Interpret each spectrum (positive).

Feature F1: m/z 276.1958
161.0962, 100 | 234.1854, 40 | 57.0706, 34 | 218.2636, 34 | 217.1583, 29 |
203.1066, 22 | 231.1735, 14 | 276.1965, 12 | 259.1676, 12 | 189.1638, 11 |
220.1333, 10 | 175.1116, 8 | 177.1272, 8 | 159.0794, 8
C17H26NO2+; most likely C17H25NO2 as [M+H]+. No structure assigned. Confidence 0.73. Retention 317 s.
Assigned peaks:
- 276.1965 = C17H26NO2+ (precursor)
- 234.1854 = C15H24NO+
- 220.1333 = C13H18NO2+
- 217.1583 = C15H21O+
- 203.1066 = C13H15O2+
- 189.1638 = C14H21+
- 177.1272 = C12H17O+
- 175.1116 = C12H15O+
- 161.0962 = C11H13O+
- 57.0706 = C4H9+

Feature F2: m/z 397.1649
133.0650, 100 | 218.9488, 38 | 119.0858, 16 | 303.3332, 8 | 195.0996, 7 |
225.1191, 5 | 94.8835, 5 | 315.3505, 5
Ion formula probably C23H25O6+. Confidence 0.74. Retention 322 s.
Ranked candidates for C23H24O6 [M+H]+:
- CC1=CC(=O)OC2C=C(OCCCOC3=CC4OC(=O)C=C(C)C4C=C3)C=CC12 (14%)
- other (86%)
Assigned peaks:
- 133.0650 = C9H9O+
- 119.0858 = C9H11+

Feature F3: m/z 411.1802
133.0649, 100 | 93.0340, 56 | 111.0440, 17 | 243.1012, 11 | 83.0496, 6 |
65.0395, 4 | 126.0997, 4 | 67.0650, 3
C24H27O6+; most likely C24H26O6 as [M+H]+. No structure assigned. Confidence 0.74. Retention 322 s.
Ranked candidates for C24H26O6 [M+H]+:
- CCc1ccc(C(=O)OC2COC3C(OC(=O)c4ccc(CC)cc4)COC23)cc1 (49%)
- other (51%)
Assigned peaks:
- 243.1012 = C15H15O3+
- 133.0649 = C9H9O+
- 111.0440 = C6H7O2+
- 93.0340 = C6H5O+
- 83.0496 = C5H7O+
- 65.0395 = C5H5+

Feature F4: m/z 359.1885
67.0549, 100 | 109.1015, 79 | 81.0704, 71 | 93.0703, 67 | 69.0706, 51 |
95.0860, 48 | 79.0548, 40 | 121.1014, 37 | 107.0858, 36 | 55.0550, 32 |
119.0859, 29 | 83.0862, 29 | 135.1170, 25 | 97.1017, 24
Fragments with one fitting formula: 135.1170 C10H15+, 121.1014 C9H13+, 119.0859 C9H11+, 109.1015 C8H13+, 107.0858 C8H11+, 97.1017 C7H13+, 95.0860 C7H11+, 93.0703 C7H9+, 83.0862 C6H11+, 81.0704 C6H9+, 79.0548 C6H7+, 69.0706 C5H9+, 67.0549 C5H7+. No confident formula. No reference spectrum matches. Retention 329 s.

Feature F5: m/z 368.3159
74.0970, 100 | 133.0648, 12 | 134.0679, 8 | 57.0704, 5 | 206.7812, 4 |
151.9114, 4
Ion formula probably C22H42NO3+. Confidence 0.89. Retention 346 s.
Assigned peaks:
- 133.0648 = C9H9O+
- 74.0970 = C4H12N+
- 57.0704 = C4H9+

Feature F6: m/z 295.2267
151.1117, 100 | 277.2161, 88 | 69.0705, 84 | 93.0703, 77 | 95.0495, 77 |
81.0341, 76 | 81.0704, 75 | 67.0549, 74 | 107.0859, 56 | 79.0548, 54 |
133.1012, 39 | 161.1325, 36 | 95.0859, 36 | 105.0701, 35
A weak lead: FA 18:3;O, C18H30O3, [M+H]+. Confidence 0.56. Retention 349 s.
Assigned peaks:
- 277.2161 = C18H29O2+
- 161.1325 = C12H17+
- 151.1117 = C10H15O+
- 133.1012 = C10H13+
- 107.0859 = C8H11+
- 105.0701 = C8H9+
- 95.0859 = C7H11+
- 95.0495 = C6H7O+
- 93.0703 = C7H9+
- 81.0704 = C6H9+
- 81.0341 = C5H5O+
- 79.0548 = C6H7+
- 69.0705 = C5H9+
- 67.0549 = C5H7+

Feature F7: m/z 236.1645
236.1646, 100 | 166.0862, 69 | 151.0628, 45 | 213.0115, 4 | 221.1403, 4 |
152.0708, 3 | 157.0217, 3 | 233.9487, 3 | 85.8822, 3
[M+H]+ of C14H21NO2; best candidate, uncertain: Padimate A, CCCCCOC(=O)c1ccc(N(C)C)cc1. Likely class: Benzene and substituted derivatives. Confidence 0.63. Retention 349 s.
Ranked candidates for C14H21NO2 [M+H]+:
- Padimate A, CCCCCOC(=O)c1ccc(N(C)C)cc1 (78%)
- 3-methylbutyl 3-(dimethylamino)benzoate, CC(C)CCOC(=O)c1cccc(N(C)C)c1 (4%)
- other (18%)
Assigned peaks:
- 236.1646 = C14H22NO2+ (precursor)
- 166.0862 = C9H12NO2+
- 152.0708 = C8H10NO2+
- 151.0628 = C8H9NO2+•

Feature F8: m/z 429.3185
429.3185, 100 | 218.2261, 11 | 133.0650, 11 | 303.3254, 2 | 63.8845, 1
Composition C22H46NaO6+; not identified further. Another ion of the same compound would help confirm this. Retention 353 s.

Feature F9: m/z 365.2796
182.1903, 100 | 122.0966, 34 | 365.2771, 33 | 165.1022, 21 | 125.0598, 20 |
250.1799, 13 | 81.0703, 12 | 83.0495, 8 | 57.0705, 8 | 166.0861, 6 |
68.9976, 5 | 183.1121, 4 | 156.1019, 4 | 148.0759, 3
C21H37N2O3+; most likely C21H36N2O3 as [M+H]+. No structure assigned. Confidence 0.87. Retention 354 s.
Assigned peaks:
- 365.2771 = C21H37N2O3+ (precursor)
- 250.1799 = C15H24NO2+
- 182.1903 = C12H24N+
- 166.0861 = C9H12NO2+
- 165.1022 = C9H13N2O+
- 125.0598 = C7H9O2+
- 122.0966 = C8H12N+
- 83.0495 = C5H7O+
- 81.0703 = C6H9+
- 68.9976 = C3HO2+
- 57.0705 = C4H9+

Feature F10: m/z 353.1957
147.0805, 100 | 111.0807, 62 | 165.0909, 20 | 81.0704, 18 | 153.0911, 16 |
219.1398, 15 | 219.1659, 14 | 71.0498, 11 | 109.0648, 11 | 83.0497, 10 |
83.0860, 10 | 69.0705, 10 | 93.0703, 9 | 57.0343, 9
C19H29O6+; most likely C19H28O6 as [M+H]+. No structure assigned. Confidence 0.76. Retention 357 s.
Assigned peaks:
- 165.0909 = C10H13O2+
- 153.0911 = C9H13O2+
- 147.0805 = C10H11O+
- 111.0807 = C7H11O+
- 109.0648 = C7H9O+
- 93.0703 = C7H9+
- 83.0860 = C6H11+
- 83.0497 = C5H7O+
- 81.0704 = C6H9+
- 71.0498 = C4H7O+
- 69.0705 = C5H9+
- 57.0343 = C3H5O+

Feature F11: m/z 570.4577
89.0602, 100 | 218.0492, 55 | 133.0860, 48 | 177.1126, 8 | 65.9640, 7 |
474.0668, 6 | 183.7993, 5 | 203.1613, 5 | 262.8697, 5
C29H64NO9+; most likely C29H60O9 as [M+NH4]+. No structure assigned. Confidence 0.88. Retention 360 s.
Ranked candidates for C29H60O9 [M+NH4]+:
- CCCCCCCCCCCCCOCCOCCOCCOCCOCCOCCOCCOCCO (30%)
- CC(C)CCCCCCCCCCOCCOCCOCCOCCOCCOCCOCCOCCO (5%)
- CCCCCCCCCCCCOCC(C)OCCOCCOCCOCCOCCOCCOCCO (4%)
- other (61%)
Assigned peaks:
- 177.1126 = C8H17O4+
- 133.0860 = C6H13O3+
- 89.0602 = C4H9O2+

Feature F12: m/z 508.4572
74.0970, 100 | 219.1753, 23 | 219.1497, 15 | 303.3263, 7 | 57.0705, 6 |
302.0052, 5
Fragments with one fitting formula: 74.0970 C4H12N+, 57.0705 C4H9+. No confident formula. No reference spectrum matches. Retention 369 s.

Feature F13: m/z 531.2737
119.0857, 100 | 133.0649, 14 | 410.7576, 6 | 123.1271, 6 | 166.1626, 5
Ion formula probably C33H39O6+. Confidence 0.83. Retention 370 s.
Assigned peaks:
- 133.0649 = C9H9O+
- 119.0857 = C9H11+

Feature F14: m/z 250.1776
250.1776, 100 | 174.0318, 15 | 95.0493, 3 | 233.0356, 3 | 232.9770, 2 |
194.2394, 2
Composition C13H25NNaO2+; not identified further. Another ion of the same compound would help confirm this. Retention 376 s.

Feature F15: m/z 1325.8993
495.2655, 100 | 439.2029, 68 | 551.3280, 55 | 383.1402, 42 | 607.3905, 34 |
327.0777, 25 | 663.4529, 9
[2M+H]+ of C42H63O4P, probably Tris(2,4-di-tert-butylphenyl)phosphate, CC(C)(C)c1ccc(OP(=O)(Oc2ccc(C(C)(C)C)cc2C(C)(C)C)Oc2ccc(C(C)(C)C)cc2C(C)(C)C)c(C(C)(C)C)c1. Another ion of the same compound would help confirm this. Confidence 0.80. Retention 388 s.
Assigned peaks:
- 383.1402 = C15H29O7P2+

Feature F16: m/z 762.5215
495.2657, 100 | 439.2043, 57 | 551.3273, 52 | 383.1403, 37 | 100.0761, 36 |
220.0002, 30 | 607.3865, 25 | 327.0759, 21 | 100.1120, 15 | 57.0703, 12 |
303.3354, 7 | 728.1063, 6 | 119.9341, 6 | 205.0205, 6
Fragments with one fitting formula: 100.1120 C6H14N+, 100.0761 C5H10NO+, 57.0703 C4H9+. No confident formula. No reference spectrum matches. Retention 388 s.

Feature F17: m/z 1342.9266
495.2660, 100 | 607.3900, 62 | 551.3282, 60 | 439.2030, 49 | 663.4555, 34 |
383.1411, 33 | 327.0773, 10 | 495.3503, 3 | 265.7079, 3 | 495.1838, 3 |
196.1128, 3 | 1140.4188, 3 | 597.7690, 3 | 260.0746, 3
[2M+NH4]+ of C42H63O4P, probably Tris(2,4-di-tert-butylphenyl)phosphate, CC(C)(C)c1ccc(OP(=O)(Oc2ccc(C(C)(C)C)cc2C(C)(C)C)Oc2ccc(C(C)(C)C)cc2C(C)(C)C)c(C(C)(C)C)c1. Another ion of the same compound would help confirm this. Confidence 0.80. Retention 395 s.
Assigned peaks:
- 383.1411 = C22H24O4P+
- 327.0773 = C11H21O7P2+

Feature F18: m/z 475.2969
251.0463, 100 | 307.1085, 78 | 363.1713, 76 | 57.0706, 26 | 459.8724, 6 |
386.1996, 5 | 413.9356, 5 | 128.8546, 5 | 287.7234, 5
Composition C28H44O4P+; not identified further. Retention 403 s.

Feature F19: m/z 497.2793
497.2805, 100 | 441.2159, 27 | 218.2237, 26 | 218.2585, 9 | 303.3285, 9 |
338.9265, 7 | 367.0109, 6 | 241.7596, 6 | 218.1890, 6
Composition C28H43NaO4P+; not identified further. Another ion of the same compound would help confirm this. Retention 417 s.

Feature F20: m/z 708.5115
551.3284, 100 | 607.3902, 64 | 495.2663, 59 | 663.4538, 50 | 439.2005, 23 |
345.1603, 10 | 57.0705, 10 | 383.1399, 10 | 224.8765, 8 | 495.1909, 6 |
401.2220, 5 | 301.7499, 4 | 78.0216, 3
Neutral losses: C2H7N to 663.4538. Fragments with one fitting formula: 57.0705 C4H9+. No confident formula. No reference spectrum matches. Retention 424 s.

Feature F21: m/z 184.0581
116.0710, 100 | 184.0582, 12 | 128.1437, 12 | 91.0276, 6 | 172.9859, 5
Ion formula probably C6H11NNaO4+. Confidence 0.54. Retention 447 s.
Ranked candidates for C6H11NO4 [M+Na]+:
- Glutamic acid gamma methyl ester, COC(=O)CCC(N)C(=O)O (41%)
- other (59%)
Assigned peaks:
- 184.0582 = C6H11NNaO4+ (precursor)
- 116.0710 = C5H10NO2+

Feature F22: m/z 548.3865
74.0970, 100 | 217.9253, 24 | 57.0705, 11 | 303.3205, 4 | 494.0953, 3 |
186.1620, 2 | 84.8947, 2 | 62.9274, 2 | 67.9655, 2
Fragments with one fitting formula: 74.0970 C4H12N+, 57.0705 C4H9+. Formula candidates: C32H55NO4P+ (53% of fragment height). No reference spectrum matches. Retention 447 s.

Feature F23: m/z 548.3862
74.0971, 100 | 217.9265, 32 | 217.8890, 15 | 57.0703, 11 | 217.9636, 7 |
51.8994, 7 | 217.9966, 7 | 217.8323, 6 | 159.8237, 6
Fragments with one fitting formula: 74.0971 C4H12N+, 57.0703 C4H9+. No confident formula. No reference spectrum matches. Retention 473 s.

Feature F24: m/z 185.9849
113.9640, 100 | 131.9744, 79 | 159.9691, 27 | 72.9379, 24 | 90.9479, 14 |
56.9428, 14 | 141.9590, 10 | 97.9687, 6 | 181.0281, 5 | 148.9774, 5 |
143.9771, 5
Likely inorganic or metal-containing ion. Confidence 0.80. Retention 542 s.

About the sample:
The study covers: Botrytis cinerea, Bacillus subtilis
Mass spectrometer: Q Exactive HF
Sample: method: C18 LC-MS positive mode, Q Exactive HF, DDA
Dataset: Botrytis-Bacillus - Interaction
Tags: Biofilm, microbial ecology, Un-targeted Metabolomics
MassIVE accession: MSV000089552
